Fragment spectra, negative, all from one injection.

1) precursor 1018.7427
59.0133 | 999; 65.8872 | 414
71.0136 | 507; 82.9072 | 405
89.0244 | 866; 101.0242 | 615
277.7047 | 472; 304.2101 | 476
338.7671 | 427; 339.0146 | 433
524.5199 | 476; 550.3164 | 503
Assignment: Best ion formula, uncertain: C55H104NO15-. A better scan would help confirm this. Retention time: 1290 s. CE 30.

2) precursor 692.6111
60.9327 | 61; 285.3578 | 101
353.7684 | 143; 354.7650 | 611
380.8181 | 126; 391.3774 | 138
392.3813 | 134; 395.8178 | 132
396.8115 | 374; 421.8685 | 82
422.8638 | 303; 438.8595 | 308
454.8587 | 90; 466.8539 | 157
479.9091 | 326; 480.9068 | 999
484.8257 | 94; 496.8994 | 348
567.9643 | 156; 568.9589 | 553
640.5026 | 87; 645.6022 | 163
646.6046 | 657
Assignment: Likely inorganic or metal-containing ion. Estimated probability 0.80. The spectrum may be mixed. Retention time: 1291 s. CE 30.

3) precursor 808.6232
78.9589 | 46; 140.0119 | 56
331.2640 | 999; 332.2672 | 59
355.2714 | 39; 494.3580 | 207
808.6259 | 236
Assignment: A weak lead: PE O-42:4, C47H88NO7P, [M-H]-. Estimated probability 0.52. Retention time: 1292 s. CE 30.
Peak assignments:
78.9589 O3P-
140.0119 C2H7NO4P-
331.2640 C22H35O2-
808.6259 C47H87NO7P- precursor

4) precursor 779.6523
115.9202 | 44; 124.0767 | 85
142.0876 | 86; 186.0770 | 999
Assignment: No confident formula. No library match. Retention time: 1292 s. CE 30.

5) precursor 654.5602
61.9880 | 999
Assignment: No confident formula. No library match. Retention time: 1292 s. CE 30.

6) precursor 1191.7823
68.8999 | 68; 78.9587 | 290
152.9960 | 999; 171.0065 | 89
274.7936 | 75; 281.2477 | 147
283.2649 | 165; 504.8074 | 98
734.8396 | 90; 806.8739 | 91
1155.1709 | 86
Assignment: Best ion formula, uncertain: C63H117O16P2-. A better scan would help confirm this. Estimated probability 0.71. Retention time: 1293 s. CE 30.
Structure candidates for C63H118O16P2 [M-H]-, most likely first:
CCCCCCCCC=CCCCCCCCC(=O)OCC(O)COP(=O)(O)OCC(O)COP(=O)(O)OCC(COC(=O)CCCCCCCC=CCCCCCCCC)OC(=O)CCCCCCCC=CCCCCCCCC 10%
none of these 90%
Peak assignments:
78.9587 O3P-
152.9960 C3H6O5P-
171.0065 C3H8O6P-
281.2477 C18H33O2-
283.2649 C18H35O2-

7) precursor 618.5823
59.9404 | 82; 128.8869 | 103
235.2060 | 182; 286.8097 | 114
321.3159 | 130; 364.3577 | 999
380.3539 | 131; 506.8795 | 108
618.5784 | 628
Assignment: Ranked ion formulas (unconfirmed): C40H76NO3- 0.85. Top candidate: [M-H]- of C40H77NO3. Assuming C40H76NO3-: fragments: 380.3539 C24H46NO2-, 364.3577 C24H46NO-, 321.3159 C22H41O-, 235.2060 C16H27O-. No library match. Retention time: 1297 s. CE 30.

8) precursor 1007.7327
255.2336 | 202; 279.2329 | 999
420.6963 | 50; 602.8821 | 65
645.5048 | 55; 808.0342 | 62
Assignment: C58H104O11P-; most likely C58H105O11P as [M-H]-. No structure assigned. Estimated probability 0.72. Retention time: 1297 s. CE 30.
Structure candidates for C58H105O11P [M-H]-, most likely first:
CCCCCC=CCC=CCCCCCCCC(=O)OCC(COP(=O)(O)OCC(CO)OC(=O)CCCCCCCCCCCCCCC)OC(=O)CCCCCCCC=CCC=CCCCCC 17%
CCCCCC=CCC=CCCCCCCCC(=O)OC(CO)COP(=O)(O)OCC(COC(=O)CCCCCCCCCCCCCCC)OC(=O)CCCCCCCC=CCC=CCCCCC 9%
CCCCC=CCCCCCCCC(=O)OCC(COP(=O)(O)OCC(CO)OC(=O)CCCCCCCC=CCC=CCCCCC)OC(=O)CCCCCCCCCC=CCCCCCCCC 5%
CCCC=CCC=CCCCCCCCC(=O)OC(CO)COP(=O)(O)OCC(COC(=O)CCCCCCCC=CCC=CCCCCC)OC(=O)CCCCCCCCCCCCCCCCC 3%
none of these 66%
Peak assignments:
255.2336 C16H31O2-
279.2329 C18H31O2-

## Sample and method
Acquired on: Thermo Q Exactive Orbitrap
Method: negative mode
Run type: pooled QC
Sample: genotype: WT; treatment: Control Diet; chromatography: Reversed phase; Imtakt Cadenza CD-C18 (150 x 2.1mm, 3um); sample source: Heart
Title: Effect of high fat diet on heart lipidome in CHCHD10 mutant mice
